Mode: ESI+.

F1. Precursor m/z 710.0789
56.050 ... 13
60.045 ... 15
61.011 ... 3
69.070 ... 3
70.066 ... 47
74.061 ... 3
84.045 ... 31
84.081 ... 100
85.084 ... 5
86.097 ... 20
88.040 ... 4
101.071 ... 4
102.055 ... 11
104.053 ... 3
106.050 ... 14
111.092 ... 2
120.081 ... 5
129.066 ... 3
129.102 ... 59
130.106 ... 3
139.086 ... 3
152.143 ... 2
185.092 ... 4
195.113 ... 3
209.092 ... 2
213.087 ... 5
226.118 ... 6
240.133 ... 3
Low-mass fragments fit 129.102 C6H13N2O+, 120.081 C8H10N+, 106.050 C3H8NO3+, 102.055 C4H8NO2+, 86.097 C5H12N+, 84.081 C5H10N+, 84.045 C4H6NO+, 70.066 C4H8N+, 60.045 C2H6NO+. RT = 6.3 min

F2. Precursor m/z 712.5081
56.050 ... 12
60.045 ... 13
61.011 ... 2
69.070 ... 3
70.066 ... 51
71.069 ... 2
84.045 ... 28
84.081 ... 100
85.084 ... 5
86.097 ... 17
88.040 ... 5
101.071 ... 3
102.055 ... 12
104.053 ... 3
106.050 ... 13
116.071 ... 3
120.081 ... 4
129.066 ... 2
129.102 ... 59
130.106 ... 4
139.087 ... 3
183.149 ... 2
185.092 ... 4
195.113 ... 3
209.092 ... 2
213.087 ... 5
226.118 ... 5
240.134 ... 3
Low-mass fragments fit 129.102 C6H13N2O+, 106.050 C3H8NO3+, 102.055 C4H8NO2+, 86.097 C5H12N+, 84.081 C5H10N+, 84.045 C4H6NO+, 70.066 C4H8N+, 60.045 C2H6NO+. RT = 6.2 min

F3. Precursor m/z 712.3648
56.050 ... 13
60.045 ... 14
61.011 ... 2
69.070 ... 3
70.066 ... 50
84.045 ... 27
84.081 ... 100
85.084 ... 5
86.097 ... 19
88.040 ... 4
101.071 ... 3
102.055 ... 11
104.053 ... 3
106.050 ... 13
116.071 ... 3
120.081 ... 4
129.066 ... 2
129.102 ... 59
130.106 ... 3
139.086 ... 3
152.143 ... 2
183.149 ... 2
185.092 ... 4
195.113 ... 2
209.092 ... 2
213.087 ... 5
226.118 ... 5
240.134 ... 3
Low-mass fragments fit 129.102 C6H13N2O+, 106.050 C3H8NO3+, 102.055 C4H8NO2+, 86.097 C5H12N+, 84.081 C5H10N+, 84.045 C4H6NO+, 70.066 C4H8N+, 60.045 C2H6NO+. RT = 6.2 min

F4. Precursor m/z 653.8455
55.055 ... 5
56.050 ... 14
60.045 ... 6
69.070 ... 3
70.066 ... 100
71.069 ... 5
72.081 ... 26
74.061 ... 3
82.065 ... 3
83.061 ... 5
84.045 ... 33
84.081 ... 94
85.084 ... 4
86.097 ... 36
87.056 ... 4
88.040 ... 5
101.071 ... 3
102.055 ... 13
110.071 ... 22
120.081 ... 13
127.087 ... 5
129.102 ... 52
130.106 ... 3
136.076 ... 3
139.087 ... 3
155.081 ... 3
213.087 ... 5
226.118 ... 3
Low-mass fragments fit 129.102 C6H13N2O+, 120.081 C8H10N+, 110.071 C5H8N3+, 102.055 C4H8NO2+, 86.097 C5H12N+, 84.081 C5H10N+, 84.045 C4H6NO+, 72.081 C4H10N+, 70.066 C4H8N+, 60.045 C2H6NO+. RT = 6.3 min

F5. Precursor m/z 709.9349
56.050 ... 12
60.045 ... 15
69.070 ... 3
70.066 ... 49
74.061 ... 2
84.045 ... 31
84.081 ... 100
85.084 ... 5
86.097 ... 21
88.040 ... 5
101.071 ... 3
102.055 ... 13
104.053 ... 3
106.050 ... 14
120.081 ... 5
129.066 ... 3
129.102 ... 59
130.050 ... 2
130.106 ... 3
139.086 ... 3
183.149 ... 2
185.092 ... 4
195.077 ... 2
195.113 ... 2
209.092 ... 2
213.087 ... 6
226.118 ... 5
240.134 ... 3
Low-mass fragments fit 129.102 C6H13N2O+, 120.081 C8H10N+, 106.050 C3H8NO3+, 102.055 C4H8NO2+, 86.097 C5H12N+, 84.081 C5H10N+, 84.045 C4H6NO+, 70.066 C4H8N+, 60.045 C2H6NO+. RT = 6.3 min

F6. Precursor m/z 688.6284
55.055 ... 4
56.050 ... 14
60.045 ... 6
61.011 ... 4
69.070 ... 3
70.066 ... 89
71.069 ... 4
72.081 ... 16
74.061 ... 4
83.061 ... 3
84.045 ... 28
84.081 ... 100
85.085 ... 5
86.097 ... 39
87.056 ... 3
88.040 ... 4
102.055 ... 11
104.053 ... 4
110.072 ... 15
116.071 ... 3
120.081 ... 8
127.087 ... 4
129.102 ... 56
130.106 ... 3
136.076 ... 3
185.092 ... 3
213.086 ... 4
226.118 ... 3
Low-mass fragments fit 129.102 C6H13N2O+, 120.081 C8H10N+, 110.072 C5H8N3+, 102.055 C4H8NO2+, 86.097 C5H12N+, 84.081 C5H10N+, 84.045 C4H6NO+, 72.081 C4H10N+, 70.066 C4H8N+, 60.045 C2H6NO+. RT = 6.2 min

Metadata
MS platform: Q Exactive Plus
Method: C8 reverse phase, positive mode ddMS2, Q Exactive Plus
Run type: blank
Project: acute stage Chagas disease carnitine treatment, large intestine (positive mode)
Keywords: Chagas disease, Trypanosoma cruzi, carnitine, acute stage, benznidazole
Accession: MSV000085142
